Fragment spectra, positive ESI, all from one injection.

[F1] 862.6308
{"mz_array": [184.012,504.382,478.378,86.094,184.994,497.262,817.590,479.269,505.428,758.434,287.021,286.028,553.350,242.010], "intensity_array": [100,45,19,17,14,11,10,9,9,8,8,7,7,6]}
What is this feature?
Likely formula C50H88NO8P ([M+H]+, ion C50H89NO8P+). This scan alone may not settle the call. Retention 26.3 min.

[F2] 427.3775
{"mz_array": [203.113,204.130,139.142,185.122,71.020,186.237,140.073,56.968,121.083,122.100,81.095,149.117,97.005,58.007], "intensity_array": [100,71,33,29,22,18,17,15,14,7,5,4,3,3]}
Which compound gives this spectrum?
Best ion formula, uncertain: C26H51O4+. This scan alone may not settle the call. Some main peaks are unassigned, so the spectrum may be mixed. Retention 26.3 min.

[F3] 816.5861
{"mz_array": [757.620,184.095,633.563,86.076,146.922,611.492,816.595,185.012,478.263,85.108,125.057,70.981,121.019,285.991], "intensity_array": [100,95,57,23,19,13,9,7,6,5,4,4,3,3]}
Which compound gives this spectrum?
Best ion formula, uncertain: C46H84NNaO7P+. This scan alone may not settle the call. Retention 26.3 min.

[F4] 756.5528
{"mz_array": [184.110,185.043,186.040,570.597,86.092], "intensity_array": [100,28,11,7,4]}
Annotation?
Tentatively the lipid PC 34:3 (C42H79NO8P, [M]+). Retention 26.3 min.
Assigned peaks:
- m/z 570.597 C40H76N+
- m/z 186.040 C7H8NO5+
- m/z 185.043 C8H9O5+
- m/z 184.110 C6H19NO3P+

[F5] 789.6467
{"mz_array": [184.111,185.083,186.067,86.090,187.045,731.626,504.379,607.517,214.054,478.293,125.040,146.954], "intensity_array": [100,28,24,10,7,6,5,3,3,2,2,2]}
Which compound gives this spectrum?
Best ion formula, uncertain: C44H90N2O7P+. This scan alone may not settle the call. Retention 26.3 min.
Assigned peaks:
- m/z 504.379 C27H55NO5P+
- m/z 184.111 C13H14N+

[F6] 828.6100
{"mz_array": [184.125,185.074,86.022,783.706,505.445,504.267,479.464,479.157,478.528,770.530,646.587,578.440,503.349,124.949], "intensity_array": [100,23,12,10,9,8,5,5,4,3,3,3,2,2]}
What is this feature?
Tentatively the lipid PC 38:3;O (C46H86NO9P, [M+H]+). This ion alone may not settle the call. Retention 26.3 min.
Assigned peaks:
- m/z 505.445 C29H61O6+

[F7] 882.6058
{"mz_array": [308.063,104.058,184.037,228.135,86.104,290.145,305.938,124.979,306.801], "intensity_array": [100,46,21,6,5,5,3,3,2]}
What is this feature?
Best ion formula, uncertain: C45H89NO13P+. This scan alone may not settle the call. Retention 26.3 min.

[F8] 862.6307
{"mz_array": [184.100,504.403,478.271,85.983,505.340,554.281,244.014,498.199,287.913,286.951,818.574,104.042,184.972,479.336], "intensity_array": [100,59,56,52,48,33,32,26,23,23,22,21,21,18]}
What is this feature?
Best ion formula, uncertain: C50H89NO8P+. This scan alone may not settle the call. Retention 26.3 min.

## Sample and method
Sample origin: Homo sapiens
Mass spectrometer: Orbitrap Eclipse
Preparation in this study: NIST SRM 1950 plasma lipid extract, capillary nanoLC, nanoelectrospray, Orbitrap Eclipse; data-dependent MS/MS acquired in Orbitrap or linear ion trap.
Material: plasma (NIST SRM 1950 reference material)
Method: MS/MS in quadrupole linear ion trap
Data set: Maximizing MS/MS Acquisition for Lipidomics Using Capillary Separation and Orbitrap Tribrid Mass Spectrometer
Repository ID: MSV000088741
